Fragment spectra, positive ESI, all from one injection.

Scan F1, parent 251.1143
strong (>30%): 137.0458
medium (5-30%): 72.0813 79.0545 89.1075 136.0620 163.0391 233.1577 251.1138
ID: Tentative composition C11H15N4O3+. Estimated probability 0.73. Elutes at 0.5 min.
Possible structures for C11H14N4O3 [M+H]+ (probability): Aristeromycin M, CC1CC(n2cnc3c(=O)[nH]cnc32)C(O)C1O (9%) | O=c1[nH]cnc2c1ncn2CC1CCC(CO)O1 (7%) | other (84%)
Annotated peaks: 72.0813 C4H10N+ | 79.0545 C6H7+ | 137.0458 C5H5N4O+ | 163.0391 C9H7O3+ (C2H8N4 lost) | 251.1138 C11H15N4O3+ precursor

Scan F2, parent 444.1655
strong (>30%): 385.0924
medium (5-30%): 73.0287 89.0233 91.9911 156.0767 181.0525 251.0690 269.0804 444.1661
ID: Neutral losses: C3H9N to 385.0924. Small ions: 156.0767 C6H10N3O2+, 89.0233 C3H5O3+, 73.0287 C3H5O2+. No confident formula. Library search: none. Elutes at 0.6 min.

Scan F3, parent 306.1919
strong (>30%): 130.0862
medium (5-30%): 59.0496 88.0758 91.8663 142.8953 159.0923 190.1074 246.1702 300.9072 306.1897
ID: Neutral losses: C2H4O2 to 246.1702. Small ions: 130.0862 C6H12NO2+, 88.0758 C4H10NO+, 59.0496 C3H7O+. Ranked ion formulas (unconfirmed): C14H28NO6+, score 0.44. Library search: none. Elutes at 0.6 min.

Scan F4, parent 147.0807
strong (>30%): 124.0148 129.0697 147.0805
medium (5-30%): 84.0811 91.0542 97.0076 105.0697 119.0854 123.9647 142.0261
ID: Neutral losses: H2O to 129.0697, CO to 119.0854, C2H2O to 105.0697. Small ions: 129.0697 C10H9+, 119.0854 C9H11+, 105.0697 C8H9+, 91.0542 C7H7+, 84.0811 C5H10N+. Possible markers: 84.0811 (lysine or pipecolate immonium). No confident formula. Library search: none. Elutes at 0.7 min.

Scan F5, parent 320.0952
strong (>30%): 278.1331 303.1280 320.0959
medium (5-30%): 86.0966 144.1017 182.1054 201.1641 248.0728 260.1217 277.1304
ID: Small ions: 86.0966 C5H12N+. No confident formula. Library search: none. Elutes at 2.0 min.

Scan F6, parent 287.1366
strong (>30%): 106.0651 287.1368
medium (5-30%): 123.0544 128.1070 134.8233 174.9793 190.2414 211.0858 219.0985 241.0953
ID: Ion C14H20N2NaO3+, likely [M+Na]+ of C14H20N2O3; structure open. Estimated probability 0.79. Elutes at 2.0 min.
Annotated peaks: 106.0651 C7H8N+ | 123.0544 C6H7N2O+ | 128.1070 C7H14NO+ | 219.0985 C11H16NaO3+ (C3H4N2 lost) | 241.0953 C12H14N2NaO2+ (C2H6O lost) | 287.1368 C14H20N2NaO3+ precursor

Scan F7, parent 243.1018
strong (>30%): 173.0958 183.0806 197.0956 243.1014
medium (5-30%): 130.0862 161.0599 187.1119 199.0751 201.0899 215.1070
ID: Neutral losses: CO to 215.1070, CH2O2 to 197.0956, C2H4O2 to 183.0806. No confident formula. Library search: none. Elutes at 2.4 min.

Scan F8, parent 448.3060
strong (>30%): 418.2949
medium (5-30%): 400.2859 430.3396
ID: Neutral losses: CH2O to 418.2949. Ranked ion formulas (unconfirmed): C26H42NO5+, score 0.69. Top candidate: [M+H]+ of C26H41NO5. If C26H42NO5+: main product ions: 418.2949 C25H40NO4+, 400.2859 C25H38NO3+. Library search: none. Elutes at 2.6 min.

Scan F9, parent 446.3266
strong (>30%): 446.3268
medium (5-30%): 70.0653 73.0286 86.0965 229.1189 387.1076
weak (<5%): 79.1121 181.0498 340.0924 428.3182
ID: Tentative composition C27H44NO4+. Estimated probability 0.83. Elutes at 2.7 min.
Annotated peaks: 70.0653 C4H8N+ | 73.0286 C3H5O2+ | 86.0965 C5H12N+ | 181.0498 C9H9O4+ | 446.3268 C27H44NO4+ precursor

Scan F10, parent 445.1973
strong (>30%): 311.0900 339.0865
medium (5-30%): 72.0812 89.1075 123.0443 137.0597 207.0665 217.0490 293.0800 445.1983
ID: Small ions: 137.0597 C8H9O2+, 123.0443 C7H7O2+, 89.1075 C4H13N2+, 72.0812 C4H10N+. No confident formula. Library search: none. Elutes at 2.7 min.

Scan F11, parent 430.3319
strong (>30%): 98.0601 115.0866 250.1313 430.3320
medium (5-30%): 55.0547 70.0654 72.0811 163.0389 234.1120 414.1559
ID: Small ions: 115.0866 C5H11N2O+, 98.0601 C5H8NO+, 72.0811 C4H10N+, 70.0654 C4H8N+, 55.0547 C4H7+. No confident formula. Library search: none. Elutes at 2.9 min.

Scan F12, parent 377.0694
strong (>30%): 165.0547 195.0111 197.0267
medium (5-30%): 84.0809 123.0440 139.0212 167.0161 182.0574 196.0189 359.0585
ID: Neutral losses: H2O to 359.0585. Small ions: 123.0440 C7H7O2+, 84.0809 C5H10N+. No confident formula. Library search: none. Elutes at 3.1 min.

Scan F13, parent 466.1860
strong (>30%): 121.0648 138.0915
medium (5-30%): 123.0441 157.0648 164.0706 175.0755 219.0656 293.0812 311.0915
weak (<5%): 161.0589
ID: Ion C26H28NO7+, likely [M+H]+ of C26H27NO7; structure open. Estimated probability 0.79. Elutes at 3.4 min.
Possible structures for C26H27NO7 [M+H]+ (probability): O=C(NCCc1ccc(O)cc1)C1Cc2cc(O)c(O)cc2C(c2ccc(O)c(O)c2)C1CO (in silico) (13%) | other (87%)
Annotated peaks: 121.0648 C8H9O+ | 123.0441 C7H7O2+ | 138.0915 C8H12NO+ | 157.0648 C11H9O+ | 161.0589 C10H9O2+ | 164.0706 C9H10NO2+ | 175.0755 C11H11O2+ | 219.0656 C12H11O4+ | 293.0812 C18H13O4+ | 311.0915 C18H15O5+

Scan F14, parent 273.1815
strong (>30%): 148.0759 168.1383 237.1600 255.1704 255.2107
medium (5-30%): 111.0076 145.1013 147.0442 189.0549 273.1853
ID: Ion C13H25N2O4+, likely [M+H]+ of C13H24N2O4; structure open. This scan alone may not settle the call. Estimated probability 0.79. Elutes at 3.5 min.
Annotated peaks: 111.0076 C5H3O3+ | 145.1013 C11H13+ | 147.0442 C9H7O2+ | 148.0759 C9H10NO+ | 168.1383 C10H18NO+ | 237.1600 C13H21N2O2+ (2 H2O lost) | 255.1704 C13H23N2O3+ (H2O lost)

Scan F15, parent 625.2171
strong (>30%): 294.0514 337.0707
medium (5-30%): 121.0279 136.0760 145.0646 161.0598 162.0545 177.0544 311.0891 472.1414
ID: Small ions: 136.0760 C8H10NO+, 121.0279 C7H5O2+. No confident formula. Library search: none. Elutes at 3.5 min.

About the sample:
Source given for the study: environmental samples
Mass spectrometer: Q Exactive
Study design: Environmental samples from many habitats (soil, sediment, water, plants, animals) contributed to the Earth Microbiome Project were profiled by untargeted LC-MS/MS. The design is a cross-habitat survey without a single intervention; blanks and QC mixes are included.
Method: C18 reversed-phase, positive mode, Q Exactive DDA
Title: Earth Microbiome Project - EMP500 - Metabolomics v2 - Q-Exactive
